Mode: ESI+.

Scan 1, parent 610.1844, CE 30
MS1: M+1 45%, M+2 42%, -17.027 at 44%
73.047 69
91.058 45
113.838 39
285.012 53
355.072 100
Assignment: Likely siloxane background ion. This scan alone may not settle the call. Retention time: 2.9 min.

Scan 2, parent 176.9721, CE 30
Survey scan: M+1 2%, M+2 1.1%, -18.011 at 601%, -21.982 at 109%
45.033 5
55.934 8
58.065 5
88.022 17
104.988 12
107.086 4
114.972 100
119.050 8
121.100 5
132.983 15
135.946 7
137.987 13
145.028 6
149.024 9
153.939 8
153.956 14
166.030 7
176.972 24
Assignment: Likely inorganic or metal-containing ion. Retention time: 2.9 min.

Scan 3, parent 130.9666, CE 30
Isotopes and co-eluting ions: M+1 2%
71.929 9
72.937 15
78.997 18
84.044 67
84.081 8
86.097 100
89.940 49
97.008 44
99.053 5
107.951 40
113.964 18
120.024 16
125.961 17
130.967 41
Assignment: No annotation. Retention time: 2.9 min.

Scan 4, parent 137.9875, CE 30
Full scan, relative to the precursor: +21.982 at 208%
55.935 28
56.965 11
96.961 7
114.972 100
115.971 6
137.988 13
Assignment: Likely inorganic or metal-containing ion. Retention time: 2.9 min.

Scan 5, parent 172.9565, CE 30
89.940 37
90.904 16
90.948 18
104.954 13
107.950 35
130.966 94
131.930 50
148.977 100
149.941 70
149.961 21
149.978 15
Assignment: Likely inorganic or metal-containing ion. The spectrum may be mixed. Retention time: 2.9 min.

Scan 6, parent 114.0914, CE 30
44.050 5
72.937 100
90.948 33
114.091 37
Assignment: Best ion formula, uncertain: C6H12NO+. Some main peaks are unassigned, so the spectrum may be mixed. The spectrum may be mixed. Retention time: 2.9 min.

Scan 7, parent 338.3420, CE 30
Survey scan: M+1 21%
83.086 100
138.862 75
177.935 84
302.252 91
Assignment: Best ion formula, uncertain: C22H44NO+. Some main peaks are unassigned, so the spectrum may be mixed. Retention time: 2.9 min.

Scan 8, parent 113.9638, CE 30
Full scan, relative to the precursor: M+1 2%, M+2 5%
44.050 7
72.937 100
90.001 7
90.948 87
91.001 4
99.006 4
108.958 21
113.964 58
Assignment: Reads as iron adduct ion (FeC2H4NO+). Retention time: 2.9 min.

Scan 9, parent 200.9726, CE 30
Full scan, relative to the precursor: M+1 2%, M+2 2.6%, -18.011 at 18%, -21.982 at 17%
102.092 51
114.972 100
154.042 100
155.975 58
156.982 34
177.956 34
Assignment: Likely inorganic or metal-containing ion. Retention time: 2.9 min.

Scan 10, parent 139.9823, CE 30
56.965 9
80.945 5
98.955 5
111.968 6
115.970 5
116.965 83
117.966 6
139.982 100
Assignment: Likely inorganic or metal-containing ion. This scan alone may not settle the call. Retention time: 2.9 min.

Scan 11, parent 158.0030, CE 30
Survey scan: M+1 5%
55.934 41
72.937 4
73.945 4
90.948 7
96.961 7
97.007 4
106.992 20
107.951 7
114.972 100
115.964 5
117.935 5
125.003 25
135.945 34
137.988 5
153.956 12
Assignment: Likely inorganic or metal-containing ion. Retention time: 2.9 min.

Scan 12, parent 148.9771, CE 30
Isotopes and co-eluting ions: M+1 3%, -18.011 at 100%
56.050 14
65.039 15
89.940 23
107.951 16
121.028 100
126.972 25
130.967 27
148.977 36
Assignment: Reads as iron adduct ion (FeC3H6N2Na+). Retention time: 2.9 min.

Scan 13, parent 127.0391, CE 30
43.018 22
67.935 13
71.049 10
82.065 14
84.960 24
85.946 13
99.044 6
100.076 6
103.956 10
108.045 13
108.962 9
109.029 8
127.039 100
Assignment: Ion formula C6H7O3+; adduct and structure open. The spectrum may be mixed. Retention time: 2.9 min.

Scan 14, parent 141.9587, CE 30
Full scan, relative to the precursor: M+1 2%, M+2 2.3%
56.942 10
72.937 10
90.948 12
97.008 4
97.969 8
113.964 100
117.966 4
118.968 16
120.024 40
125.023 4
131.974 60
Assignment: Likely inorganic or metal-containing ion. Retention time: 2.9 min.

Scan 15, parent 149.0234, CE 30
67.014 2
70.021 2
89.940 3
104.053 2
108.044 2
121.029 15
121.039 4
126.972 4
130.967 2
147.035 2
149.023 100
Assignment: Best ion formula, uncertain: C8H5O3+. Possibly formed in the source. The spectrum may be mixed. Retention time: 2.9 min.

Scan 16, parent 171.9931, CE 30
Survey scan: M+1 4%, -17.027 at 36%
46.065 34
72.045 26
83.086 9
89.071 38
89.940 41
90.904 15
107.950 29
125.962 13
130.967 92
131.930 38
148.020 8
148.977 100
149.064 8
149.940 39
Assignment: Likely inorganic or metal-containing ion. Retention time: 2.9 min.

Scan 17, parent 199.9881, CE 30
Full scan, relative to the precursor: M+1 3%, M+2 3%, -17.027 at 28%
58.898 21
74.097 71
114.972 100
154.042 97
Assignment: Reads as iron adduct ion (FeC5H8N2O3+). This scan alone may not settle the call. Retention time: 2.9 min.

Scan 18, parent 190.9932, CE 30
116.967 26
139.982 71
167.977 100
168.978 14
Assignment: Likely inorganic or metal-containing ion. Retention time: 2.9 min.

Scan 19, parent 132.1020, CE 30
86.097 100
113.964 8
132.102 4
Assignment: [M+H]+ of C6H13NO2; a weak lead is Isoleucine, CCC(C)C(N)C(=O)O or something close to it. The spectrum may be mixed. Retention time: 2.9 min.
Candidates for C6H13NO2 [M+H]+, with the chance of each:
  Isoleucine, CCC(C)C(N)C(=O)O (61%)
  Leucine, CC(C)CC(N)C(=O)O (6%)
  not listed (33%)
Annotated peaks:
  86.097 = C5H12N+ (CH2O2 lost)
  132.102 = precursor

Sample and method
Acquired on: Thermo Orbitrap Exploris 120
Method: positive ion mode
Material: sterilized milk culture
Treatment: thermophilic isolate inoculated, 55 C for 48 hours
Group: thermophile
Strain: isolate CR2
Sample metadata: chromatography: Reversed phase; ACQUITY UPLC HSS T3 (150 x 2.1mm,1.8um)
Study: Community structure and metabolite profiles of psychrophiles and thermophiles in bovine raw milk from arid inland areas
